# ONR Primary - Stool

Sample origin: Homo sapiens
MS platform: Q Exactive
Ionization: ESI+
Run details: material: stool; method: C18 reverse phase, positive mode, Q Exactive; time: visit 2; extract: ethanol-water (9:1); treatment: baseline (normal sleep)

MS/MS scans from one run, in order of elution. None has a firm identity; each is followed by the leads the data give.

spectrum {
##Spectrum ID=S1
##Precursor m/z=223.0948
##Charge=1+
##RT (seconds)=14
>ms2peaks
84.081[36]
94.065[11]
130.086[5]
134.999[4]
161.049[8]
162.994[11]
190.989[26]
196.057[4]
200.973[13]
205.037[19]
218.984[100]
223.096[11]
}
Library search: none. No formula scored well. Fragments with one fitting formula: 130.086 C6H12NO2+, 94.065 C6H8N+, 84.081 C5H10N+. Commonly read as 84.081 (lysine or pipecolate immonium), though other structures fit.

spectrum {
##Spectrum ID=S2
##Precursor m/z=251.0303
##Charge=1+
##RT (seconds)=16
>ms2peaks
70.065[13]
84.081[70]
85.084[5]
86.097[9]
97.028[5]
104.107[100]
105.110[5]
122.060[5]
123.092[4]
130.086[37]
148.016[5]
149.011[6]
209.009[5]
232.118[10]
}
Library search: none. No formula scored well. Fragments with one fitting formula: 97.028 C5H5O2+.

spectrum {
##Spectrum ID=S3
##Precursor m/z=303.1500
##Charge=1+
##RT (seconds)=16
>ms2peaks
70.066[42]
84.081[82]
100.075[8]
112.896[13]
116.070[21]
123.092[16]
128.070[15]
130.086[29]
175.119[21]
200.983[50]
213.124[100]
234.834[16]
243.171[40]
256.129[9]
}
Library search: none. No formula scored well. Fragments with one fitting formula: 130.086 C6H12NO2+, 128.070 C6H10NO2+, 123.092 C7H11N2+, 116.070 C5H10NO2+, 100.075 C5H10NO+, 84.081 C5H10N+, 70.066 C4H8N+. Commonly read as 84.081 (lysine or pipecolate immonium), 70.066 (proline immonium), though other structures fit.

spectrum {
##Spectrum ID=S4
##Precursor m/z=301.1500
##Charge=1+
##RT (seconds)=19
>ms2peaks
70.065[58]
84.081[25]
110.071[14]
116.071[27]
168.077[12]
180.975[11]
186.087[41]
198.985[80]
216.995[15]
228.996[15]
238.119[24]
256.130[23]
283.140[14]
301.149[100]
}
Likely formula C12H20N4O5 ([M+H]+, ion C12H21N4O5+).
Assigned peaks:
  70.065: C4H8N+
  84.081: C5H10N+
  110.071: C5H8N3+ loss of C7H13NO5
  116.071: C5H10NO2+ loss of C7H11N3O3
  168.077: C7H10N3O2+ loss of C5H11NO3
  186.087: C7H12N3O3+ loss of C5H9NO2
  238.119: C11H16N3O3+ loss of CH5NO2
  256.130: C11H18N3O4+ loss of CH3NO
  283.140: C12H19N4O4+ loss of H2O
  301.149: precursor

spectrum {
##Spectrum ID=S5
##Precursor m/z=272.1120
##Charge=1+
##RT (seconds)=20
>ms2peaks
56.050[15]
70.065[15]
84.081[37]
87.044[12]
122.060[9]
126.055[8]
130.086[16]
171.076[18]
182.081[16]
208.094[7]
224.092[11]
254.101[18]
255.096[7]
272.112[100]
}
Ion formula probably C12H18NO6+. This ion alone may not settle the call.
Assigned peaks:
  56.050: C3H6N+
  70.065: C4H8N+
  84.081: C5H10N+ loss of C7H8O6
  87.044: C4H7O2+ loss of C8H11NO4
  122.060: C7H8NO+ loss of C5H10O5
  126.055: C6H8NO2+ loss of C6H10O4
  130.086: C6H12NO2+ loss of C6H6O4
  182.081: C9H12NO3+ loss of C3H6O3
  224.092: C11H14NO4+ loss of CH4O2
  272.112: precursor

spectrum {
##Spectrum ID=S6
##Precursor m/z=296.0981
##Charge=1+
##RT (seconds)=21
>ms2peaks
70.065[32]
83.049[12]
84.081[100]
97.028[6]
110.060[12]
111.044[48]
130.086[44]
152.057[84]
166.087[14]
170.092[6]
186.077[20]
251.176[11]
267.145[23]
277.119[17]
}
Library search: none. Candidate ion formulas, none certain: C11H14N5O5+, score 0.21. Fragments with one fitting formula: 170.092 C7H12N3O2+, 130.086 C6H12NO2+, 97.028 C5H5O2+, 84.081 C5H10N+, 83.049 C5H7O+, 70.065 C4H8N+. Commonly read as 84.081 (lysine or pipecolate immonium), 70.065 (proline immonium), though other structures fit.

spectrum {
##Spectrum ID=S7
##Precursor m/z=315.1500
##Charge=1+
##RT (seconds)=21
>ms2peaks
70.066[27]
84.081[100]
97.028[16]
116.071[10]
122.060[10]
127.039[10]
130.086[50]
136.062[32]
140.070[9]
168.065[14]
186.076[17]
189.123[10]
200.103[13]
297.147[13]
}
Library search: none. No formula scored well. Fragments with one fitting formula: 168.065 C8H10NO3+, 140.070 C7H10NO2+, 130.086 C6H12NO2+, 122.060 C7H8NO+, 116.071 C5H10NO2+, 97.028 C5H5O2+, 84.081 C5H10N+, 70.066 C4H8N+. Commonly read as 84.081 (lysine or pipecolate immonium), 70.066 (proline immonium), though other structures fit.

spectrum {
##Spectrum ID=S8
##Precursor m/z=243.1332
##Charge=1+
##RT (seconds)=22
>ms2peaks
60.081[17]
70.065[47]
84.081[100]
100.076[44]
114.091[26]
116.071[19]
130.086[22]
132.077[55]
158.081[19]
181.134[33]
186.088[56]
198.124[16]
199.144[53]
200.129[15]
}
Ion formula probably C11H19N2O4+.
Assigned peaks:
  60.081: C3H10N+ loss of C8H9NO4
  70.065: C4H8N+ loss of C7H11NO4
  84.081: C5H10N+ loss of C6H9NO4
  100.076: C5H10NO+ loss of C6H9NO3
  114.091: C6H12NO+ loss of C5H7NO3
  116.071: C5H10NO2+ loss of C6H9NO2
  130.086: C6H12NO2+ loss of C5H7NO2
  158.081: C7H12NO3+ loss of C4H7NO
  181.134: C10H17N2O+ loss of CH2O3
  199.144: C10H19N2O2+ loss of CO2
  200.129: C10H18NO3+ loss of HNCO

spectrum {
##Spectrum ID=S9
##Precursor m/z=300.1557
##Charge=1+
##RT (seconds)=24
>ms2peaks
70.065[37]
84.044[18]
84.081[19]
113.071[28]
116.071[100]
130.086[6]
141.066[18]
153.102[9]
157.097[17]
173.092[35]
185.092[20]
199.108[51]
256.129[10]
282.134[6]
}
Likely formula C13H21N3O5 ([M+H]+, ion C13H22N3O5+). Likely class: Carboxylic acids and derivatives.
Chance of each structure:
  Thr-Thr-Pro, CC(O)C(N)C(=O)NC(C(=O)N1CCCC1C(=O)O)C(C)O as [M+H-H2O]+ (0.15)
  CC=C(N)C(=O)NC(C(=O)N1CCCC1C(=O)O)C(C)O as [M+H]+ (in silico) (0.04)
  other (0.81)
Assigned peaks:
  70.065: C4H8N+
  84.044: C4H6NO+
  84.081: C5H10N+
  113.071: C5H9N2O+ loss of C8H13NO4
  116.071: C5H10NO2+ loss of C8H12N2O3
  130.086: C6H12NO2+ loss of C7H10N2O3
  141.066: C6H9N2O2+ loss of C7H13NO3
  153.102: C8H13N2O+ loss of C5H9NO4
  157.097: C7H13N2O2+ loss of C6H9NO3
  173.092: C7H13N2O3+ loss of C6H9NO2
  185.092: C8H13N2O3+ loss of C5H9NO2
  199.108: C9H15N2O3+ loss of C4H7NO2
  256.129: C11H18N3O4+ loss of C2H4O

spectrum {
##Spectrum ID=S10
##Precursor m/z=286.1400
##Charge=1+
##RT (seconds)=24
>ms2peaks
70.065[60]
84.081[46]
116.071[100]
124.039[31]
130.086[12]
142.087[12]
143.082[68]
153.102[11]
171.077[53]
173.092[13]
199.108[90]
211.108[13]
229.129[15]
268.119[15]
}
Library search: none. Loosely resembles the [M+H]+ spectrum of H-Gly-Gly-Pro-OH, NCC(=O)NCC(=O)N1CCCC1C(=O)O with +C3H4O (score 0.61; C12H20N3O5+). Candidate ion formulas, none certain: C12H20N3O5+, score 0.71. The first would be C12H19N3O5 as [M+H]+. Assuming C12H20N3O5+: fragment formulas: 211.108 C10H15N2O3+, 199.108 C9H15N2O3+, 173.092 C7H13N2O3+, 171.077 C7H11N2O3+, 153.102 C8H13N2O+, 143.082 C6H11N2O2+, 142.087 C7H12NO2+, 130.086 C6H12NO2+, 124.039 C6H6NO2+, 116.071 C5H10NO2+, 84.081 C5H10N+, 70.065 C4H8N+. Losses from the precursor: C2H5NO2 to 211.108.

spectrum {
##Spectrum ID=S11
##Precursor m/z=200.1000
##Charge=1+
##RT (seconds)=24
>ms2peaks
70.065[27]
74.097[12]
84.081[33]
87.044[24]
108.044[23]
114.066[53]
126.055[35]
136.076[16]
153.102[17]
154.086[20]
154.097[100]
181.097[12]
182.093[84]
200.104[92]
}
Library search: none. No formula scored well. Fragments with one fitting formula: 87.044 C4H7O2+, 74.097 C4H12N+, 70.065 C4H8N+. Commonly read as 70.065 (proline immonium), though other structures fit.

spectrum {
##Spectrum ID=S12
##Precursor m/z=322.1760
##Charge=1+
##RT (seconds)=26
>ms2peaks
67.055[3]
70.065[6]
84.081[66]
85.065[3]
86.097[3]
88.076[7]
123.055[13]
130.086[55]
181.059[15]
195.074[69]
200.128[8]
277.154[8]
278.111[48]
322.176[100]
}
Ion formula probably C16H24N3O4+. This ion alone may not settle the call.
Assigned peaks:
  67.055: C5H7+
  70.065: C4H8N+
  84.081: C5H10N+
  85.065: C5H9O+
  86.097: C5H12N+
  88.076: C4H10NO+
  123.055: C6H7N2O+ loss of C10H17NO3
  130.086: C6H12NO2+ loss of C10H12N2O2
  200.128: C10H18NO3+ loss of C6H6N2O
  277.154: C15H21N2O3+ loss of CH3NO
  322.176: precursor

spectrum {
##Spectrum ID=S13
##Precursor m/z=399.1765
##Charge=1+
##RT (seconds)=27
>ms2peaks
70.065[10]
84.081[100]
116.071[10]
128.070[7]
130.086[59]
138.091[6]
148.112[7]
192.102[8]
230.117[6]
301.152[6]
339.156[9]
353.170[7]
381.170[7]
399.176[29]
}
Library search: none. Candidate ion formulas, none certain: C18H27N2O8+, score 0.35. Fragments with one fitting formula: 148.112 C10H14N+, 138.091 C8H12NO+, 130.086 C6H12NO2+, 128.070 C6H10NO2+, 116.071 C5H10NO2+, 84.081 C5H10N+, 70.065 C4H8N+. Commonly read as 84.081 (lysine or pipecolate immonium), though other structures fit.

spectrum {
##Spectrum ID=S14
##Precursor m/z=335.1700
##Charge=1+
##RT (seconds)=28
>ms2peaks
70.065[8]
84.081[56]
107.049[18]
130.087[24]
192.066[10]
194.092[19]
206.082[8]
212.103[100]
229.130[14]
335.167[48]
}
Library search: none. No formula scored well. Fragments with one fitting formula: 130.087 C6H12NO2+, 107.049 C7H7O+, 84.081 C5H10N+, 70.065 C4H8N+. Commonly read as 84.081 (lysine or pipecolate immonium), though other structures fit.

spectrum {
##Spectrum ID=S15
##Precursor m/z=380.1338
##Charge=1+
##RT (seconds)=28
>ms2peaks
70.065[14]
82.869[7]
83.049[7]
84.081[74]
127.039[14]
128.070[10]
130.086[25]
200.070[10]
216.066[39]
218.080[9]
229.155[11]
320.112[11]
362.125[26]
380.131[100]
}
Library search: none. No formula scored well. Losses from the precursor: H2O to 362.125, C2H4O2 to 320.112, C6H10O5 to 218.080, C6H12O6 to 200.070. Fragments with one fitting formula: 130.086 C6H12NO2+, 128.070 C6H10NO2+, 127.039 C6H7O3+, 84.081 C5H10N+, 83.049 C5H7O+, 70.065 C4H8N+. Commonly read as 84.081 (lysine or pipecolate immonium), 70.065 (proline immonium), though other structures fit.
